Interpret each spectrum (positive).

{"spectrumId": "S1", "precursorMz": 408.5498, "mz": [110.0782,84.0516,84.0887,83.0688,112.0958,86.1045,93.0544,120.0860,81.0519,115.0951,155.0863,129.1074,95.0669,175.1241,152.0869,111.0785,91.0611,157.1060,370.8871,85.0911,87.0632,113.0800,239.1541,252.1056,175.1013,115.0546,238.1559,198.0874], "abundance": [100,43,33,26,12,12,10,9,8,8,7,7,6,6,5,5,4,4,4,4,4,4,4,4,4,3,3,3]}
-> No confident match or formula. Eluted at 136 s.

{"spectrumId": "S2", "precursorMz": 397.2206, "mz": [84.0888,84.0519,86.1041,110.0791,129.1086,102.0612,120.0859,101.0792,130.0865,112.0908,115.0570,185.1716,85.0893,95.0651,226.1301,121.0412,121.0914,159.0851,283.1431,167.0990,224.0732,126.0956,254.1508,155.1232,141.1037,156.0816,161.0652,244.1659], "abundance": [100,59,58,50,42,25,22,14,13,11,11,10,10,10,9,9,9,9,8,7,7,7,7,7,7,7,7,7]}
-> No annotation. Eluted at 137 s.

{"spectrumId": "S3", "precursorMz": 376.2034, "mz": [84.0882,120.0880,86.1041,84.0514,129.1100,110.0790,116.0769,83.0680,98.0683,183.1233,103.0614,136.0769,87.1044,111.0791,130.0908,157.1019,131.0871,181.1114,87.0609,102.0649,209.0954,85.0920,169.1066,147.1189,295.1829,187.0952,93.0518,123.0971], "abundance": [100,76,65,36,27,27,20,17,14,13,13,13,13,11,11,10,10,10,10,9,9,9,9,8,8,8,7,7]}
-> Unknown. Eluted at 139 s.

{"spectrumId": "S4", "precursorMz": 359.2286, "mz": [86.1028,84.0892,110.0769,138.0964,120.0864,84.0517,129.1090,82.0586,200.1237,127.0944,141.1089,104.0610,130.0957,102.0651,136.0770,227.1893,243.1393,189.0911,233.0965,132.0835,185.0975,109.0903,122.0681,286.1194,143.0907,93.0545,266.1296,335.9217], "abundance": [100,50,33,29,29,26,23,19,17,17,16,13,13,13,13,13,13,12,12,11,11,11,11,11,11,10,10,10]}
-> Neutral losses: C5H8O4 to 227.1893. Eluted at 143 s.

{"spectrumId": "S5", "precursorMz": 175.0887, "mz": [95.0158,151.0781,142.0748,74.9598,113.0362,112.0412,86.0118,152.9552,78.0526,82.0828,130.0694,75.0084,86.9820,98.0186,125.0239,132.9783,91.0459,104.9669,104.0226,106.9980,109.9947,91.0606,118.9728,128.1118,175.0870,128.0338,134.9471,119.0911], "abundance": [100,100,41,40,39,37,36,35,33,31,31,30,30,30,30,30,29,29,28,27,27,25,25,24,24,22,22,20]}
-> No confident match or formula. Eluted at 149 s.

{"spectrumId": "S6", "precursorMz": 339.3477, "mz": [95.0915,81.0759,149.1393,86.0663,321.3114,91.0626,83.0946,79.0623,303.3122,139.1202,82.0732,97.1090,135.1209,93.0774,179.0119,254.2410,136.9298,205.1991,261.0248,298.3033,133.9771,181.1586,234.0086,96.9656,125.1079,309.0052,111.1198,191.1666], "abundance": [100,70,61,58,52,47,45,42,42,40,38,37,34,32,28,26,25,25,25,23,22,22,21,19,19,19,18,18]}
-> Not annotated. Eluted at 257 s.

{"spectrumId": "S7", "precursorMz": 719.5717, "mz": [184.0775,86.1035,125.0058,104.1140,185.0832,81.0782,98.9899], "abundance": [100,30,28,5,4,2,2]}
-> Tentatively the lipid SM 34:1;O3 (C39H79N2O7P, [M+H]+). Confidence 0.51. Eluted at 258 s.
Peak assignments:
  m/z 184.0775 C12H10NO+

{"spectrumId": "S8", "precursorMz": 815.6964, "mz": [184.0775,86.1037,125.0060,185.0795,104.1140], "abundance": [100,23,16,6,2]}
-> Tentatively the lipid SM 42:2;O2 (C47H93N2O6P, [M+H]+). The selected precursor is its M+2 isotope peak. Confidence 0.60. Eluted at 278 s.

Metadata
Species: Mus musculus
Acquired on: impact
Sample metadata: time: 8 weeks post-infection; extract: organic (dichloromethane:methanol 3:1); material: ear tissue, lesion-adjacent edge or matched edge; treatment: uninfected control
Title: Leishmania major ear infection Apr 2017
Keywords: cutaneous leishmaniasis, ear
